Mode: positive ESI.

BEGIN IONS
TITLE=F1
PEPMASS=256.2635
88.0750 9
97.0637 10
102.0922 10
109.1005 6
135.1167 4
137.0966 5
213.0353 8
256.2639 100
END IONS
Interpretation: Ion formula C16H34NO+; adduct and structure open. RT = 7.8 min.
Fragment ions: 88.0750 = C4H10NO+; 97.0637 = C6H9O+; 109.1005 = C8H13+; 135.1167 = C10H15+; 256.2639 = C16H34NO+ precursor

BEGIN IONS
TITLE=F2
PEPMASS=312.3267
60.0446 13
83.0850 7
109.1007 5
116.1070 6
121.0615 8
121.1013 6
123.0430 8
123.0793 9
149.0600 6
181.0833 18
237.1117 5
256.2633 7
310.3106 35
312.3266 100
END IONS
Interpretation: Ion formula probably C20H42NO+. RT = 9.0 min

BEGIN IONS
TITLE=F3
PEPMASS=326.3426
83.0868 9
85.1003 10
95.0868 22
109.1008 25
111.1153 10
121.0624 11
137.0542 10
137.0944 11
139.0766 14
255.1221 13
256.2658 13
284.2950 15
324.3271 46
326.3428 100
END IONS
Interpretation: Ion formula probably C21H44NO+. A better scan would help confirm this. RT = 9.4 min

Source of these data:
Organism or sample type: Homo sapiens
MS platform: maXis
Preparation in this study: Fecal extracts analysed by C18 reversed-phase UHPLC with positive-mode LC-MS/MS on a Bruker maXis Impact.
Sample: method: C18 RP-UHPLC, positive mode, Bruker maXis Impact; material: feces; time: post supplementation; treatment: ketone supplementation with ketogenic diet
Dataset: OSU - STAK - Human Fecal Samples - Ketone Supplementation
